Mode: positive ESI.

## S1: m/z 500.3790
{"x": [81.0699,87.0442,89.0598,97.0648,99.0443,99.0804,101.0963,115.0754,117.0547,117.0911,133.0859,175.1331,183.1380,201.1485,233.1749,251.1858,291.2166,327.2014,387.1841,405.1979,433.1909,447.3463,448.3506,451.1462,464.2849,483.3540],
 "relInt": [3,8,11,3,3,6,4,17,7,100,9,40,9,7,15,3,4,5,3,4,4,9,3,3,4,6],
 "assignment": ["","C4H7O2+","C4H9O2+ (piece *COC(C)CO)","","","C6H11O+","C6H13O+","C6H11O2+","C5H9O3+","C6H13O2+","C6H13O3+","C9H19O3+","C11H19O2+","C11H21O3+","C12H25O4+","","","C14H31O8+","","","","","","","","C24H51O9+ (NH3 lost)"]}
-> Likely PPG (8), CC(O)COC(C)COC(C)COC(C)COC(C)COC(C)COC(C)COC(C)CO (C24H50O9, [M+NH4]+). Retention time: 7.8 min.
Possible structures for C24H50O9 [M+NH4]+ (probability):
0.73 PPG (8), CC(O)COC(C)COC(C)COC(C)COC(C)COC(C)COC(C)COC(C)CO
0.05 OCCCOCCCOCCCOCCCOCCCOCCCOCCCOCCCO
0.04 CC(O)COC(C)COC(C)COC(C)COCC(C)OCC(C)OCC(C)OCC(C)O
0.18 something else

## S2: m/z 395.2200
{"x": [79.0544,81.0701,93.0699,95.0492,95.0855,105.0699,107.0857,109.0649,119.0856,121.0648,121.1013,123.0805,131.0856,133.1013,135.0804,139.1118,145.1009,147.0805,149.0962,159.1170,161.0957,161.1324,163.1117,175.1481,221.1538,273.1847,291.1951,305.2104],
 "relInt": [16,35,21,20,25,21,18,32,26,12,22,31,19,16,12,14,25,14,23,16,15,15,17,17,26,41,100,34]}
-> Low-mass fragments fit 163.1117 C11H15O+, 161.1324 C12H17+, 159.1170 C12H15+, 149.0962 C10H13O+, 145.1009 C11H13+, 139.1118 C9H15O+, 135.0804 C9H11O+, 133.1013 C10H13+, 131.0856 C10H11+, 123.0805 C8H11O+, 121.1013 C9H13+, 121.0648 C8H9O+, 119.0856 C9H11+, 109.0649 C7H9O+, 107.0857 C8H11+, 105.0699 C8H9+, 95.0855 C7H11+, 95.0492 C6H7O+, 93.0699 C7H9+, 81.0701 C6H9+, 79.0544 C6H7+. Retention time: 7.7 min.

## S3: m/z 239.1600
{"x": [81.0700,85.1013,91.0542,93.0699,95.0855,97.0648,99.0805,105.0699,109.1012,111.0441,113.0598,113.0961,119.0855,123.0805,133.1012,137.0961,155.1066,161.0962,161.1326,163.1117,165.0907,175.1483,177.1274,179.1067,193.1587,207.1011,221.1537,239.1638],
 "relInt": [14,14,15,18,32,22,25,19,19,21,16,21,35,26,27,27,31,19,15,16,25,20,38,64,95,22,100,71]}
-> Low-mass fragments fit 113.0961 C7H13O+, 99.0805 C6H11O+, 85.1013 C6H13+. Retention time: 7.9 min.

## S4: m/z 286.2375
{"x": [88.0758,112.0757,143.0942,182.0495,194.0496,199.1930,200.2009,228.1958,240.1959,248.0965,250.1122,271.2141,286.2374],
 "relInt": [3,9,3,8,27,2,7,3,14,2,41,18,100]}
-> Ion formula probably C16H32NO3+. A better scan would help confirm this. Retention time: 7.6 min.

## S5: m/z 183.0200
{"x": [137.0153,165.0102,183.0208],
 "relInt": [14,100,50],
 "assignment": ["C8H6Cl+ (CH2O2 lost)","C9H6ClO+ (H2O lost)","C9H8ClO2+ precursor"]}
-> C9H8ClO2+; most likely C9H7ClO2 as [M+H]+. No structure assigned. Retention time: 7.6 min.
Possible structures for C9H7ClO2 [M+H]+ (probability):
0.28 4-chlorocinnamic acid, O=C(O)C=Cc1ccc(Cl)cc1
0.06 3-(2-chlorophenyl)prop-2-enoic acid, O=C(O)C=Cc1ccccc1Cl
0.04 6-chloro-3-methyl-3H-2-benzofuran-1-one, CC1OC(=O)c2cc(Cl)ccc21
0.03 3-(3-chlorophenyl)prop-2-enoic acid, O=C(O)C=Cc1cccc(Cl)c1
0.59 something else

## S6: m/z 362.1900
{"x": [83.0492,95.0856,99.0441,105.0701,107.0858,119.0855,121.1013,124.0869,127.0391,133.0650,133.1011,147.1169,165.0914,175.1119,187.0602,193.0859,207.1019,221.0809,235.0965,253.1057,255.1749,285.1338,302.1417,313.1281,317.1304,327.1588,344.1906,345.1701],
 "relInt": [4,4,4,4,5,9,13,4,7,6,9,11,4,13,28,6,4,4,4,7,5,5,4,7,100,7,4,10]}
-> Ion formula probably C19H28N3O2S+. Retention time: 8.0 min.

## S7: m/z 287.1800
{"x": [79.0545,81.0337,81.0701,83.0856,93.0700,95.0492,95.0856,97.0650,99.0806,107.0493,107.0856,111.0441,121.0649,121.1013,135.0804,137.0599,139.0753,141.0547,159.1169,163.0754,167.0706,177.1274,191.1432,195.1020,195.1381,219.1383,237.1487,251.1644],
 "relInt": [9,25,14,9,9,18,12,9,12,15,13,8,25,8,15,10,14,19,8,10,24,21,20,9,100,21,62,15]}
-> Low-mass fragments fit 121.1013 C9H13+, 111.0441 C6H7O2+, 107.0856 C8H11+, 99.0806 C6H11O+, 97.0650 C6H9O+, 95.0856 C7H11+, 95.0492 C6H7O+, 93.0700 C7H9+, 83.0856 C6H11+, 81.0701 C6H9+, 81.0337 C5H5O+, 79.0545 C6H7+. Retention time: 8.0 min.

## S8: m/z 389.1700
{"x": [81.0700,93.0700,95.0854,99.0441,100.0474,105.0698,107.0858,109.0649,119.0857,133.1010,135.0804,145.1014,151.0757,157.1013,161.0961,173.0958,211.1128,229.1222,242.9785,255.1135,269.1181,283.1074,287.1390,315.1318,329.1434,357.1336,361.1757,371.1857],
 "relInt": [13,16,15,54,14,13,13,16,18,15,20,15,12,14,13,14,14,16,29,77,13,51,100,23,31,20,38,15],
 "assignment": ["C6H9+","C7H9+","C7H11+","C5H7O2+","","C8H9+","C8H11+","C7H9O+","C9H11+","C10H13+","C9H11O+","C11H13+","C9H11O2+","C12H13+","C11H13O+","C12H13O+","C15H15O+","C15H17O2+","","C15H15N2O2+","C17H17O3+","C16H15N2O3+","C16H19N2O3+","","","","C19H25N2O5+ (CO lost)",""]}
-> C20H25N2O6+; most likely C20H24N2O6 as [M+H]+. No structure assigned. Retention time: 7.7 min.

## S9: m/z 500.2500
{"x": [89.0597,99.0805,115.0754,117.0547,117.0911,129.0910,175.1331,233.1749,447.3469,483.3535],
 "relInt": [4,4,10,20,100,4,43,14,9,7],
 "assignment": ["C4H9O2+","","C6H11O2+","C5H9O3+","C6H13O2+","C7H13O2+","C9H19O3+","C12H25O4+","",""]}
-> Ion formula probably C24H38NO10+. A better scan would help confirm this. Retention time: 7.7 min.

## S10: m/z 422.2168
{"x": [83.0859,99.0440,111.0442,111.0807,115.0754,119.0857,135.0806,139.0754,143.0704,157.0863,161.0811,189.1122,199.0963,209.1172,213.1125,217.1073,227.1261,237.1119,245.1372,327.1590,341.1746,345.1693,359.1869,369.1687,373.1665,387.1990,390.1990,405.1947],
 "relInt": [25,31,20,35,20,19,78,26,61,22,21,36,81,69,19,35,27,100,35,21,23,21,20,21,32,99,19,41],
 "assignment": ["C6H11+","C5H7O2+","C6H7O2+","C7H11O+","C6H11O2+","C9H11+","C9H11O+","C8H11O2+","C7H11O3+","C8H13O3+","C7H13O4+","C9H17O4+","C10H15O4+","C12H17O3+","C11H17O4+","C10H17O5+","","C13H17O4+","","C20H23O4+ (C2H9NO3 lost)","C21H25O4+ (CH7NO3 lost)","C20H25O5+ (C2H7NO2 lost)","C21H27O5+ (CH5NO2 lost)","C22H25O5+ (2 H2O + NH3 lost)","","","",""]}
-> Ion formula probably C22H32NO7+. Retention time: 7.7 min.

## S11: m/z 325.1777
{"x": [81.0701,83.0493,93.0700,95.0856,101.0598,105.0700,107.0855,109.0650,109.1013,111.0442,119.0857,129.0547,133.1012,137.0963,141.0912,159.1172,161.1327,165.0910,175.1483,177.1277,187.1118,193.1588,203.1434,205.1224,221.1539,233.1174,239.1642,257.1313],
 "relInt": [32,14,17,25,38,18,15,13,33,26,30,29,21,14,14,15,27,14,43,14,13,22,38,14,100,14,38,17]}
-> Ranked ion formulas (unconfirmed): C14H30O6P+ (score 0.44, explains 94%); C19H26NaO3+ (score 0.15, explains 100%). Low-mass fragments fit 161.1327 C12H17+, 159.1172 C12H15+, 141.0912 C8H13O2+, 137.0963 C9H13O+, 133.1012 C10H13+, 129.0547 C6H9O3+, 119.0857 C9H11+, 111.0442 C6H7O2+, 109.1013 C8H13+, 109.0650 C7H9O+, 107.0855 C8H11+, 105.0700 C8H9+, 101.0598 C5H9O2+, 95.0856 C7H11+, 93.0700 C7H9+, 83.0493 C5H7O+, 81.0701 C6H9+. Retention time: 8.0 min.

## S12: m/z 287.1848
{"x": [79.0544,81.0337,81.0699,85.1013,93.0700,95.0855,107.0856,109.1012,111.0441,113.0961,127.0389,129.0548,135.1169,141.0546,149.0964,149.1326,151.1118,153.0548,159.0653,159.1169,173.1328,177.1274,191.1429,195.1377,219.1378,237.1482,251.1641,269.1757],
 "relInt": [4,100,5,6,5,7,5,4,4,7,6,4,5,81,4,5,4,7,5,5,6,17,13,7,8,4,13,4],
 "assignment": ["","C5H5O+","C6H9+","C6H13+","C7H9+","C7H11+","C8H11+","","","C7H13O+","C6H7O3+","","C10H15+","C7H9O3+","C10H13O+","C11H17+","C10H15O+","C8H9O3+","C7H11O4+","C12H15+","C13H17+","C12H17O+","C13H19O+ (C2H8O4 lost)","C12H19O2+ (C3H8O3 lost)","C14H19O2+ (CH8O3 lost)","C14H21O3+ (CH6O2 lost)","C15H23O3+ (2 H2O lost)","C15H25O4+ (H2O lost)"]}
-> Ion formula probably C15H27O5+. Another ion of the same compound would help confirm this. Retention time: 7.8 min.

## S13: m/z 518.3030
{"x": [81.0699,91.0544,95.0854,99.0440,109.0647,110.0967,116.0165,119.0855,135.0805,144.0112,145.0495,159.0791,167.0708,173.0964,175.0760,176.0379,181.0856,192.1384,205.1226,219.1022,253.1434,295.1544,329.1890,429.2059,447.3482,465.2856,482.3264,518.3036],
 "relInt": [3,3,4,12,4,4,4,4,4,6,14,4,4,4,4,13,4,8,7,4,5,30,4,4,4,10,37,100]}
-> Losses from the precursor: HCl to 482.3264. Low-mass fragments fit 167.0708 C9H11O3+, 135.0805 C9H11O+, 119.0855 C9H11+, 110.0967 C7H12N+, 109.0647 C7H9O+, 99.0440 C5H7O2+, 95.0854 C7H11+, 91.0544 C7H7+, 81.0699 C6H9+. Retention time: 7.8 min.

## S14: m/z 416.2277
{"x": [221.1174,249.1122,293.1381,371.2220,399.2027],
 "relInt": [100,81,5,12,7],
 "assignment": ["C13H17O3+","","","","C20H31O8+ (NH3 lost)"]}
-> Ion formula probably C20H34NO8+. Another ion of the same compound would help confirm this. Retention time: 7.8 min.

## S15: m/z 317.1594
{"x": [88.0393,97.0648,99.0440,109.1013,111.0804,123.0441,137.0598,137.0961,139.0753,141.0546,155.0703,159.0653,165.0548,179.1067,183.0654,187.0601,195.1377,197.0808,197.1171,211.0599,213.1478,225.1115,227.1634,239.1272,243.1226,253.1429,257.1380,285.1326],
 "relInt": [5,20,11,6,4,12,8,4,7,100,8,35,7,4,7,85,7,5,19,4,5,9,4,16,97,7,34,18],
 "assignment": ["","C6H9O+","C5H7O2+","C8H13+","C7H11O+","C7H7O2+","C8H9O2+","C9H13O+","C8H11O2+","C7H9O3+","C8H11O3+","C7H11O4+","C9H9O3+","C11H15O2+","C9H11O4+","C8H11O5+","C12H19O2+","C10H13O4+","C11H17O3+","","C12H21O3+","C12H17O4+ (C3H8O3 lost)","C13H23O3+ (C2H2O4 lost)","C13H19O4+ (C2H6O3 lost)","C12H19O5+ (C3H6O2 lost)","C14H21O4+ (CH2O2 + H2O lost)","C13H21O5+ (C2H4O2 lost)","C14H21O6+ (CH4O lost)"]}
-> C15H25O7+; most likely C15H24O7 as [M+H]+. No structure assigned. Retention time: 7.7 min.

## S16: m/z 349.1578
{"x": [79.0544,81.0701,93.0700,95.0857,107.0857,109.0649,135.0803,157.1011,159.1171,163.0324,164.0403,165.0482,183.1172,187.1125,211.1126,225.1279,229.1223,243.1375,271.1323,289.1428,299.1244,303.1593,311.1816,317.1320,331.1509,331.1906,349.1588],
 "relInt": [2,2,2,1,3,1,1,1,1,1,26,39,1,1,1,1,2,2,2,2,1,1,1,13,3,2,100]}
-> Ranked ion formulas (unconfirmed): C18H25N2O3S+ (score 0.80, explains 81%). If right, neutral C18H24N2O3S, [M+H]+. Assuming C18H25N2O3S+: assigned ions: 317.1320 C17H21N2O2S+, 271.1323 C17H19O3+, 243.1375 C16H19O2+, 229.1223 C15H17O2+, 165.0482 C8H9N2S+, 107.0857 C8H11+, 93.0700 C7H9+, 81.0701 C6H9+, 79.0544 C6H7+. Losses from the precursor: CH4O to 317.1320. Retention time: 7.8 min.

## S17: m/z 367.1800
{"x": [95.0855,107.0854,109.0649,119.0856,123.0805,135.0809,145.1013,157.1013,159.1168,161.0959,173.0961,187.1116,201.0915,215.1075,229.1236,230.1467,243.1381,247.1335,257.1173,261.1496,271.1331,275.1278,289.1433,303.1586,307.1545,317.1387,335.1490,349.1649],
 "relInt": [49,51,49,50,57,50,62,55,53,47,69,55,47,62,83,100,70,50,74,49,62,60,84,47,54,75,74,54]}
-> Reads as calcium adduct ion (CaC18H31O5+). Retention time: 7.7 min.

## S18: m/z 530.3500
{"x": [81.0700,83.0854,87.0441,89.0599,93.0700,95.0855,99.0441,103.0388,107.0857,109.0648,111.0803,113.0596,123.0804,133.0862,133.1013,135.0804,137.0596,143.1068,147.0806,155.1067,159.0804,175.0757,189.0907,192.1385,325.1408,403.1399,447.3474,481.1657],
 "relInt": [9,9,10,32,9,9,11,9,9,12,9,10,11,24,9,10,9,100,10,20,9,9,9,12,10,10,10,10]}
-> Ranked ion formulas (unconfirmed): C28H52NO6S+ (score 0.19, explains 88%). Low-mass fragments fit 155.1067 C9H15O2+, 143.1068 C8H15O2+, 135.0804 C9H11O+, 133.1013 C10H13+, 133.0862 C6H13O3+, 123.0804 C8H11O+, 113.0596 C6H9O2+, 111.0803 C7H11O+, 109.0648 C7H9O+, 107.0857 C8H11+, 103.0388 C4H7O3+, 99.0441 C5H7O2+, 95.0855 C7H11+, 93.0700 C7H9+, 89.0599 C4H9O2+, 87.0441 C4H7O2+, 83.0854 C6H11+, 81.0700 C6H9+. Often a marker: 133.0862 (polyethylene glycol unit), 89.0599 (polyethylene glycol unit); isomers are possible. Retention time: 7.8 min.

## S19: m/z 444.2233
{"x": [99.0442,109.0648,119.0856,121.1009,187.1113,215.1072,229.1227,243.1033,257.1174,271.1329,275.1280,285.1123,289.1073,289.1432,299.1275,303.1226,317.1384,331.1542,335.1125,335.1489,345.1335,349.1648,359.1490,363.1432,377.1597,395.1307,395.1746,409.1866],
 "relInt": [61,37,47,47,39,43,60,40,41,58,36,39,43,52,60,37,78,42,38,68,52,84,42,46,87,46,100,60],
 "assignment": ["C5H7O2+","C7H9O+","C9H11+","C9H13+","C13H15O+","C14H15O2+","C15H17O2+","","","","","","","","C18H19O4+","","C18H21O5+","C19H23O5+","","C18H23O6+","C19H21O6+ (C2H13NO3 lost)","C19H25O6+ (C2H9NO3 lost)","C20H23O6+ (CH11NO3 lost)","C19H23O7+ (C2H11NO2 lost)","C20H25O7+ (CH9NO2 lost)","","","C21H29O8+ (H2O + NH3 lost)"]}
-> C21H34NO9+; most likely C21H30O9 as [M+NH4]+. No structure assigned. Retention time: 7.7 min.

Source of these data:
Source given for the study: environmental samples
Mass spectrometer: Q Exactive
Study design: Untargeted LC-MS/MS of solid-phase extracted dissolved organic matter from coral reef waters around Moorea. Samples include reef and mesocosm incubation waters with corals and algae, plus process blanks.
Setting: coral reef, Moorea
Extract: solid-phase extraction (PPL)
Material: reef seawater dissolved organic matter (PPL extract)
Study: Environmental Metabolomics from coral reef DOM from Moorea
